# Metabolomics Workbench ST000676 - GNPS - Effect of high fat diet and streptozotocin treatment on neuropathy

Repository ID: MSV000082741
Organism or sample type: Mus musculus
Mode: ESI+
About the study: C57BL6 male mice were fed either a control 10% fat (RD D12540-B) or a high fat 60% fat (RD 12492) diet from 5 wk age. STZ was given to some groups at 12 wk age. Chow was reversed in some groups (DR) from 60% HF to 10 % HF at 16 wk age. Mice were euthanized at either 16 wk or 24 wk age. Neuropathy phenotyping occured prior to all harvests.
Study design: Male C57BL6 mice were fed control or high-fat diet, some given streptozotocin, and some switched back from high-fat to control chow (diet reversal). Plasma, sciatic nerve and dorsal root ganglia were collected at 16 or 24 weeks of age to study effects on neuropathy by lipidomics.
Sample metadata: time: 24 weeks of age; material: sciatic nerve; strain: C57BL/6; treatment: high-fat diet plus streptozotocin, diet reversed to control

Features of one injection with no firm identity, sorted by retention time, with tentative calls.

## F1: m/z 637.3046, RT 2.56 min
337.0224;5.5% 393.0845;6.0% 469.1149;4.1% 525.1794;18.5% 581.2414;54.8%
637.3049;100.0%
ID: Ion formula probably C33H51O8P2+. Another ion of the same compound would help confirm this.
Fragment ions: 337.0224: C11H15O8P2+; 393.0845: C15H23O8P2+; 469.1149: C21H27O8P2+ loss of C12H24; 525.1794: C25H35O8P2+ loss of C8H16; 581.2414: C29H43O8P2+ loss of C4H8; 637.3049: C33H51O8P2+ precursor

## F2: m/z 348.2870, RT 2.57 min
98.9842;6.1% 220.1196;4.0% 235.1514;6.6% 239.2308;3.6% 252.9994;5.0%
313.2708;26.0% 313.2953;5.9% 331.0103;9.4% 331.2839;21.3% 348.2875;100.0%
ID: The ion is C20H39NNaO2+. Another ion of the same compound would help confirm this.

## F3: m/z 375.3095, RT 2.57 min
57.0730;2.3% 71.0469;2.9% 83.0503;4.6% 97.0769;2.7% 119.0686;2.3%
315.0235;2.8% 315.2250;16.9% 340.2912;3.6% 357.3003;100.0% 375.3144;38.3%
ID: Ranked ion formulas (unconfirmed): C21H43O5+, score 0.75. Top candidate: [M+H]+ of C21H42O5.

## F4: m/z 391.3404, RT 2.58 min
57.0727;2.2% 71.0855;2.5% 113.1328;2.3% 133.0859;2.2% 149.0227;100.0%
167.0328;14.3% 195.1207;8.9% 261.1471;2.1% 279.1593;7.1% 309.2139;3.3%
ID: Ion formula probably C22H47O5+. Another ion of the same compound would help confirm this.

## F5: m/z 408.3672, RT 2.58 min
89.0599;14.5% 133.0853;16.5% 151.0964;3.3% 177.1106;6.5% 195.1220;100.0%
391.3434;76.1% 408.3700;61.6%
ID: Tentatively 2-[2-[2-(2-tetradecoxyethoxy)ethoxy]ethoxy]ethanol, CCCCCCCCCCCCCCOCCOCCOCCOCCO or a related isomer (C22H46O5, [M+NH4]+). Class: Organooxygen compounds.
Fragment ions: 195.1220: C8H19O5+; 391.3434: C22H47O5+ loss of NH3; 408.3700: C22H50NO5+ precursor
Possible structures for C22H46O5 [M+NH4]+ (probability): 2-[2-[2-(2-tetradecoxyethoxy)ethoxy]ethoxy]ethanol, CCCCCCCCCCCCCCOCCOCCOCCOCCO, p=51%; not listed, p=49%

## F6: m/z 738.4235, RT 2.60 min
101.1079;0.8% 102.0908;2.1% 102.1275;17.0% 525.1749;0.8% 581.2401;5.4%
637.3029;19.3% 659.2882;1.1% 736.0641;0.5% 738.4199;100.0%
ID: Ranked ion formulas (unconfirmed): C42H60NO10+, score 0.18. Fragments with one fitting formula: 102.1275 C6H16N+.

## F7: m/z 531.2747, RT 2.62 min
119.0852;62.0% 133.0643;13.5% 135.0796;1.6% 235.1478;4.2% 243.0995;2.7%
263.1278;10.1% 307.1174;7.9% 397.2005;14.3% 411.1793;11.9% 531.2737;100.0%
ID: Ion formula probably C33H39O6+. Another ion of the same compound would help confirm this.
Fragment ions: 119.0852: C9H11+; 133.0643: C9H9O+; 235.1478: C18H19+; 243.0995: C15H15O3+; 263.1278: C15H19O4+; 307.1174: C16H19O6+; 397.2005: C24H29O5+ loss of C9H10O; 411.1793: C24H27O6+ loss of C9H12; 531.2737: C33H39O6+ precursor

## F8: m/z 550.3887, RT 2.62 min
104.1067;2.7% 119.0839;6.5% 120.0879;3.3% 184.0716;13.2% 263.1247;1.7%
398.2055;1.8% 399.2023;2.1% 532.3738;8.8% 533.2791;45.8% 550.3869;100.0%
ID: The ion is C28H57NO7P+.
